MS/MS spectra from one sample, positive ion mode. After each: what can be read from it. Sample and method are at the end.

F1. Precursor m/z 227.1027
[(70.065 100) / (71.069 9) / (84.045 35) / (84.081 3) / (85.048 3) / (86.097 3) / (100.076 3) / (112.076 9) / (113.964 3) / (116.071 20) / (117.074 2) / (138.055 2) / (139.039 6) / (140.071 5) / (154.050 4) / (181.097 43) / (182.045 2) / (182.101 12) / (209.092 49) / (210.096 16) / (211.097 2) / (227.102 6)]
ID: [M+H]+ of C10H14N2O4; probably Cyclo(Pro-Glu), O=C(O)CCC1NC(=O)C2CCCN2C1=O or a near isomer. Likely class: Carboxylic acids and derivatives. (p = 0.72). RT = 0.6 min.
Candidates for C10H14N2O4 [M+H]+, with the chance of each: Cyclo(Pro-Glu), O=C(O)CCC1NC(=O)C2CCCN2C1=O 72%; something else 28%
Fragment ions: m/z 70.065 C4H8N+ loss of C6H7NO4; m/z 84.045 C4H6NO+ loss of C6H9NO3; m/z 112.076 C6H10NO+ loss of C4H5NO3; m/z 116.071 C5H10NO2+ loss of C5H5NO2; m/z 139.039 C7H7O3+ loss of C3H8N2O; m/z 140.071 C7H10NO2+ loss of C3H5NO2; m/z 181.097 C9H13N2O2+ loss of CH2O2; m/z 209.092 C10H13N2O3+ loss of H2O; m/z 227.102 C10H15N2O4+ (precursor)

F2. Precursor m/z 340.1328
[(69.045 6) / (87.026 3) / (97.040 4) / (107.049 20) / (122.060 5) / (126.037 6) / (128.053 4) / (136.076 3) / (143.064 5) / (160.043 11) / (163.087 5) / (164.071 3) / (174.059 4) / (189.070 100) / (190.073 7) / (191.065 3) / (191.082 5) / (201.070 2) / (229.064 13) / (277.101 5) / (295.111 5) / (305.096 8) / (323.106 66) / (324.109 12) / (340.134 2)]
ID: [M+H]+ of C15H21N3O4S, probably CC1(C)SC(CNC(=O)C(N)c2ccc(O)cc2)NC1C(=O)O. Likely class: Carboxylic acids and derivatives. (p = 0.73). RT = 0.7 min.
Candidates for C15H21N3O4S [M+H]+, with the chance of each: CC1(C)SC(CNC(=O)C(N)c2ccc(O)cc2)NC1C(=O)O 73%; something else 27%
Fragment ions: m/z 69.045 C3H5N2+; m/z 107.049 C7H7O+; m/z 122.060 C7H8NO+ (*C(N)c1ccc(O)cc1); m/z 126.037 C6H8NS+; m/z 128.053 C6H10NS+; m/z 143.064 C6H11N2S+ loss of C9H11NO4; m/z 160.043 C6H10NO2S+ (*C1NC(C(=O)O)C(C)(C)S1); m/z 163.087 C9H11N2O+ loss of C6H11NO3S; m/z 174.059 C7H12NO2S+ (*CC1NC(C(=O)O)C(C)(C)S1); m/z 189.070 C7H13N2O2S+ (*NCC1NC(C(=O)O)C(C)(C)S1); m/z 191.082 C10H11N2O2+ loss of C5H11NO2S; m/z 229.064 C9H13N2O3S+ loss of C6H9NO; m/z 277.101 C14H17N2O2S+ loss of CH5NO2; m/z 295.111 C14H19N2O3S+ loss of CH3NO; m/z 305.096 C15H17N2O3S+ loss of H2O + NH3; m/z 323.106 C15H19N2O4S+ loss of NH3; m/z 340.134 C15H22N3O4S+ (precursor)

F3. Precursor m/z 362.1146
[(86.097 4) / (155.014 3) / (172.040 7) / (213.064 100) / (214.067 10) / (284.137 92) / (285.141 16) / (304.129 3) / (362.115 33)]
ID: Tentatively CC1(C)SC(CNC(=O)C(N)c2ccc(O)cc2)NC1C(=O)O (C15H21N3O4S, [M+Na]+). (p = 0.55). RT = 0.8 min.
Candidates for C15H21N3O4S [M+Na]+, with the chance of each: CC1(C)SC(CNC(=O)C(N)c2ccc(O)cc2)NC1C(=O)O 55%; something else 45%
Fragment ions: m/z 213.064 C10H10N2NaO2+ loss of C5H11NO2S; m/z 284.137 C14H19N3NaO2+ loss of CH2O2S; m/z 362.115 C15H21N3NaO4S+ (precursor)

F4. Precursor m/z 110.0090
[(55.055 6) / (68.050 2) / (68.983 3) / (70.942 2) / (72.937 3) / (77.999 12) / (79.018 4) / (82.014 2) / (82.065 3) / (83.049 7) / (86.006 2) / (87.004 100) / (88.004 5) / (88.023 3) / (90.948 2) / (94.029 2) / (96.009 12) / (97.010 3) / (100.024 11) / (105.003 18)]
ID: Likely magnesium adduct ion: MgC3H4NO2+. (p = 0.94). RT = 0.9 min

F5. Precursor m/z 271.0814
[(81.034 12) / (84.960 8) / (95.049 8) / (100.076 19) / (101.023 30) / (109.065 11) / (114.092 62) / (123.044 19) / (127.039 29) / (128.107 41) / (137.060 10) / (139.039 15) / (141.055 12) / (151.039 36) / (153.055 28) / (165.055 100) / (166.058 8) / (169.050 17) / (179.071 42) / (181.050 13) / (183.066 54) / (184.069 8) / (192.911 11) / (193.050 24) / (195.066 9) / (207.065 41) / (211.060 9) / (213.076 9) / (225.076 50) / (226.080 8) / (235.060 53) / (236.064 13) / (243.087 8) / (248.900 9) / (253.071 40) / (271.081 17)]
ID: Ion C12H15O7+, likely [M+H]+ of C12H14O7; structure open. (p = 0.88). RT = 0.9 min.
Fragment ions: m/z 81.034 C5H5O+ loss of C7H10O6; m/z 95.049 C6H7O+ loss of C6H8O6; m/z 101.023 C4H5O3+ loss of C8H10O4; m/z 109.065 C7H9O+ loss of C5H6O6; m/z 123.044 C7H7O2+ loss of C5H8O5; m/z 127.039 C6H7O3+ loss of C6H8O4; m/z 137.060 C8H9O2+ loss of C4H6O5; m/z 139.039 C7H7O3+ loss of C5H8O4; m/z 141.055 C7H9O3+ loss of C5H6O4; m/z 151.039 C8H7O3+ loss of C4H8O4; m/z 153.055 C8H9O3+ loss of C4H6O4; m/z 165.055 C9H9O3+ loss of C3H6O4; m/z 169.050 C8H9O4+ loss of C4H6O3; m/z 179.071 C10H11O3+ loss of C2H4O4; m/z 181.050 C9H9O4+ loss of C3H6O3; m/z 183.066 C9H11O4+ loss of C3H4O3; m/z 193.050 C10H9O4+ loss of C2H6O3; m/z 195.066 C10H11O4+ loss of C2H4O3; m/z 207.065 C11H11O4+ loss of CH2O2 + H2O; m/z 211.060 C10H11O5+ loss of C2H4O2; m/z 213.076 C10H13O5+ loss of C2H2O2; m/z 225.076 C11H13O5+ loss of CH2O2; m/z 235.060 C12H11O5+ loss of 2 H2O; m/z 243.087 C11H15O6+ loss of CO; m/z 253.071 C12H13O6+ loss of H2O; m/z 271.081 C12H15O7+ (precursor)

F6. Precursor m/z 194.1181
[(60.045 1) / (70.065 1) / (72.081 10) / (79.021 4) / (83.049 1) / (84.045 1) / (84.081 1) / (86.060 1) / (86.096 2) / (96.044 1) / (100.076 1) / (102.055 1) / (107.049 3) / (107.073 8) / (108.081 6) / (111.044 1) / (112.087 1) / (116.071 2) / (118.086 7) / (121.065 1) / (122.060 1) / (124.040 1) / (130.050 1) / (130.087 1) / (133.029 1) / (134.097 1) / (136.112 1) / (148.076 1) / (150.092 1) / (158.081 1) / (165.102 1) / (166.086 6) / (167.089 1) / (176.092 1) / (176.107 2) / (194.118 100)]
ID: Best ion formula, uncertain: C11H16NO2+. (p = 0.74). RT = 0.3 min.
Fragment ions: m/z 60.045 C2H6NO+ loss of C9H10O; m/z 70.065 C4H8N+ loss of C7H8O2; m/z 72.081 C4H10N+ loss of C7H6O2; m/z 83.049 C5H7O+ loss of C6H9NO; m/z 84.045 C4H6NO+ loss of C7H10O; m/z 84.081 C5H10N+ loss of C6H6O2; m/z 86.060 C4H8NO+ loss of C7H8O; m/z 86.096 C5H12N+ loss of C6H4O2; m/z 96.044 C5H6NO+ loss of C6H10O; m/z 100.076 C5H10NO+ loss of C6H6O; m/z 102.055 C4H8NO2+ loss of C7H8; m/z 107.049 C7H7O+ loss of C4H9NO; m/z 107.073 C7H9N+•; m/z 108.081 C7H10N+ loss of C4H6O2; m/z 111.044 C6H7O2+ loss of C5H9N; m/z 116.071 C5H10NO2+ loss of C6H6; m/z 118.086 C5H12NO2+ loss of C6H4; m/z 121.065 C8H9O+ loss of C3H7NO; m/z 122.060 C7H8NO+ loss of C4H8O; m/z 124.040 C6H6NO2+ loss of C5H10; m/z 130.087 C6H12NO2+ loss of C5H4; m/z 134.097 C9H12N+ loss of C2H4O2; m/z 136.112 C9H14N+ loss of C2H2O2; m/z 148.076 C9H10NO+ loss of C2H6O; m/z 150.092 C9H12NO+ loss of C2H4O; m/z 166.086 C9H12NO2+ loss of C2H4; m/z 176.107 C11H14NO+ loss of H2O; m/z 194.118 C11H16NO2+ (precursor)

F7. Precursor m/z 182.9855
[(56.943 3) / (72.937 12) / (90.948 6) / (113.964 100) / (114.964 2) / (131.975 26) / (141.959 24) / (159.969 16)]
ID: Likely inorganic or metal-containing ion. (p = 0.80). RT = 0.9 min

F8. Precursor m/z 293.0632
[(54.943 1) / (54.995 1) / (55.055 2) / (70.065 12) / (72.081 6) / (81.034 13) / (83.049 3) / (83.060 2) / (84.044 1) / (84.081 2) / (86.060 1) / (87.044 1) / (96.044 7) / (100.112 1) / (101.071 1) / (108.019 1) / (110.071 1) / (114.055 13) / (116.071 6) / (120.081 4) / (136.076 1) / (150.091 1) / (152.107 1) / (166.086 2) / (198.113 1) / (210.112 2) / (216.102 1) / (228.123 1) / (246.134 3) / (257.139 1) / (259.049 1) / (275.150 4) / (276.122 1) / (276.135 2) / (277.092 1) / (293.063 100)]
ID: By mass alone: 116.071 C5H10NO2+, 114.055 C5H8NO2+, 110.071 C5H8N3+, 101.071 C4H9N2O+, 96.044 C5H6NO+, 87.044 C4H7O2+, 86.060 C4H8NO+, 84.081 C5H10N+, 84.044 C4H6NO+, 83.060 C4H7N2+, 83.049 C5H7O+, 81.034 C5H5O+, 72.081 C4H10N+, 70.065 C4H8N+, 55.055 C4H7+. Possible markers: 84.081 (lysine or pipecolate immonium), 70.065 (proline immonium). RT = 0.9 min

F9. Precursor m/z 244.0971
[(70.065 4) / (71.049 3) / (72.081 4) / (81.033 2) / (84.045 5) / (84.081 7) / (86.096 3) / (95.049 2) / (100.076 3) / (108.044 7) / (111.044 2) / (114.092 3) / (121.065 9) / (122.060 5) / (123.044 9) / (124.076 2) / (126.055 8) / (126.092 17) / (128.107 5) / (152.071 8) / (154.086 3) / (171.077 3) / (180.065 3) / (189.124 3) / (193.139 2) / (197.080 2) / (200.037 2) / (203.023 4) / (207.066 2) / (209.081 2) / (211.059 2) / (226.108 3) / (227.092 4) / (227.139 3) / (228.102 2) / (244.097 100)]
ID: Best ion formula, uncertain: C14H14NO3+. RT = 0.8 min

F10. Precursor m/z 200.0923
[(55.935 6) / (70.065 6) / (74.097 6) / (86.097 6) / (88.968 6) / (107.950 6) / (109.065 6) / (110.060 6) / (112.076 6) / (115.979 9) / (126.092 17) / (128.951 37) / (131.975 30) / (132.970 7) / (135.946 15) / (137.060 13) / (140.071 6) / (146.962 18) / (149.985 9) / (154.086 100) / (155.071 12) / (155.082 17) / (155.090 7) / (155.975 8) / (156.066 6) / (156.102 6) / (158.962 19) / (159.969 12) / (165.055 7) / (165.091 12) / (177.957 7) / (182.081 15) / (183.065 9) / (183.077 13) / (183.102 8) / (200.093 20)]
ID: Ion formula C9H14NO4+; adduct and structure open. A better scan would help confirm this. RT = 0.7 min

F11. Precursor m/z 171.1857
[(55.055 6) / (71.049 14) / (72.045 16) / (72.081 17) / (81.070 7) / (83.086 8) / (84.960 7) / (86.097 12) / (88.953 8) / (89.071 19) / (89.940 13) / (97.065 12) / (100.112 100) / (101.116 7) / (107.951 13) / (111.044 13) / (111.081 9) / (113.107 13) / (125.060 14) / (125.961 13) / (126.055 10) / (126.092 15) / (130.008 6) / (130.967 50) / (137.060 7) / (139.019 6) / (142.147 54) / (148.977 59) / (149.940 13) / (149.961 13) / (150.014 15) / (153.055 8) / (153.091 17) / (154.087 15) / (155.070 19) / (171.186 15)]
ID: Ion C10H23N2+, likely [M+H]+ of C10H22N2; structure open. Much of the strong signal is not assigned to this ion. RT = 1.0 min

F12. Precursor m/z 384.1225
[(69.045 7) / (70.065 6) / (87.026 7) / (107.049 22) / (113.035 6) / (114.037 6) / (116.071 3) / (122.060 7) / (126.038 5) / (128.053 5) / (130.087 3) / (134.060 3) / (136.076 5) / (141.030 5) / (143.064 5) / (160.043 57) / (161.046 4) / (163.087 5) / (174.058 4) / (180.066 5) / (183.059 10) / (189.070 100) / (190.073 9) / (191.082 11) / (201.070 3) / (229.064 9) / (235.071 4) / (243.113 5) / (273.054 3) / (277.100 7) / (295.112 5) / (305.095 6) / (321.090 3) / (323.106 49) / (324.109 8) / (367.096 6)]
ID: [M+H]+ of C16H21N3O6S; a weak lead is amoxicilloic acid, CC1(C)SC(C(NC(=O)C(N)c2ccc(O)cc2)C(=O)O)NC1C(=O)O or something close to it. (p = 0.57). RT = 0.6 min.
Candidates for C16H21N3O6S [M+H]+, with the chance of each: amoxicilloic acid, CC1(C)SC(C(NC(=O)C(N)c2ccc(O)cc2)C(=O)O)NC1C(=O)O 57%; something else 43%
Fragment ions: m/z 69.045 C3H5N2+; m/z 70.065 C4H8N+; m/z 87.026 C4H7S+; m/z 107.049 C7H7O+; m/z 113.035 C4H5N2O2+; m/z 114.037 C5H8NS+; m/z 122.060 C7H8NO+; m/z 126.038 C6H8NS+; m/z 128.053 C6H10NS+; m/z 136.076 C8H10NO+; m/z 141.030 C5H5N2O3+; m/z 143.064 C6H11N2S+; m/z 160.043 C6H10NO2S+; m/z 163.087 C9H11N2O+; m/z 180.066 C9H10NO3+; m/z 183.059 C8H11N2OS+; m/z 191.082 C10H11N2O2+ loss of C6H11NO4S; m/z 229.064 C9H13N2O3S+ loss of C7H9NO3; m/z 243.113 C14H15N2O2+ loss of C2H7NO4S; m/z 277.100 C14H17N2O2S+ loss of C2H5NO4; m/z 295.112 C14H19N2O3S+ loss of C2H3NO3; m/z 305.095 C15H17N2O3S+ loss of CH5NO3; m/z 323.106 C15H19N2O4S+ loss of CH3NO2; m/z 367.096 C16H19N2O6S+ loss of NH3

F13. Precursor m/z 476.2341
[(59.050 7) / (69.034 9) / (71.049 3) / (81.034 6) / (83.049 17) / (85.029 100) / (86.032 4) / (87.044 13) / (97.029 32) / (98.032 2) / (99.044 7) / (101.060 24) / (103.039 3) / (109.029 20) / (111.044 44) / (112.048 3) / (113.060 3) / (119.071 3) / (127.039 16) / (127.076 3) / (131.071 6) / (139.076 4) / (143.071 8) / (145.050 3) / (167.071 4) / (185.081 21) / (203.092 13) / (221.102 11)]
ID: Ion C18H38NO13+, likely [M+NH4]+ of C18H34O13; structure open. A better scan would help confirm this. (p = 0.76). RT = 0.6 min.
Fragment ions: m/z 59.050 C3H7O+; m/z 69.034 C4H5O+; m/z 81.034 C5H5O+; m/z 83.049 C5H7O+; m/z 85.029 C4H5O2+; m/z 87.044 C4H7O2+; m/z 97.029 C5H5O2+; m/z 99.044 C5H7O2+; m/z 101.060 C5H9O2+; m/z 109.029 C6H5O2+; m/z 111.044 C6H7O2+; m/z 127.039 C6H7O3+; m/z 131.071 C6H11O3+; m/z 143.071 C7H11O3+; m/z 185.081 C9H13O4+; m/z 203.092 C9H15O5+; m/z 221.102 C9H17O6+

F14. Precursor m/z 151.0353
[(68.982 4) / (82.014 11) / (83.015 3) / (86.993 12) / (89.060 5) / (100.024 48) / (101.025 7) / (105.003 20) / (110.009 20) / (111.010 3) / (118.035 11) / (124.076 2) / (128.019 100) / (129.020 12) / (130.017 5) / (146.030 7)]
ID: Likely magnesium adduct ion: MgC5H7N2O2+. (p = 0.79). RT = 0.1 min

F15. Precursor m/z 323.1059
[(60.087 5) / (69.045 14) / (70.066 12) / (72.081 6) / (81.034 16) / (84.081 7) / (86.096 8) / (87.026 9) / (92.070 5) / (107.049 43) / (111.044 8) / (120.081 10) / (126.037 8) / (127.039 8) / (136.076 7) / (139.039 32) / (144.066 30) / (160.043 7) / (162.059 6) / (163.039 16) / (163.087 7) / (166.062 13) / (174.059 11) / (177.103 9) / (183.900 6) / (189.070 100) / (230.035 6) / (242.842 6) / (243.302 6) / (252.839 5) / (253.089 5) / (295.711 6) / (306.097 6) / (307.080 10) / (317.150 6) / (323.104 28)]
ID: Ion C15H19N2O4S+, likely [M+H]+ of C15H18N2O4S; structure open. A better scan would help confirm this. (p = 0.84). RT = 0.9 min.
Fragment ions: m/z 69.045 C3H5N2+; m/z 70.066 C4H8N+; m/z 72.081 C4H10N+; m/z 81.034 C5H5O+; m/z 84.081 C5H10N+; m/z 86.096 C5H12N+; m/z 87.026 C4H7S+; m/z 107.049 C7H7O+; m/z 111.044 C6H7O2+; m/z 120.081 C8H10N+; m/z 126.037 C6H8NS+ loss of C9H11NO4; m/z 127.039 C6H7O3+ loss of C9H12N2OS; m/z 136.076 C8H10NO+ loss of C7H9NO3S; m/z 139.039 C7H7O3+ loss of C8H12N2OS; m/z 144.066 C6H10NO3+ loss of C9H9NOS; m/z 160.043 C6H10NO2S+ loss of C9H9NO2; m/z 162.059 C6H12NO2S+ loss of C9H7NO2; m/z 163.039 C9H7O3+ loss of C6H12N2OS; m/z 163.087 C9H11N2O+ loss of C6H8O3S; m/z 174.059 C7H12NO2S+ loss of C8H7NO2; m/z 177.103 C10H13N2O+ loss of C5H6O3S; m/z 189.070 C7H13N2O2S+ loss of C8H6O2; m/z 253.089 C13H17O3S+ loss of C2H2N2O; m/z 323.104 C15H19N2O4S+ (precursor)

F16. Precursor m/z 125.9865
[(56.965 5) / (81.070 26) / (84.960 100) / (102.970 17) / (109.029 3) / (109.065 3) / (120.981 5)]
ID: Likely calcium adduct ion: CaC3H4NO2+. (p = 0.65). RT = 0.9 min
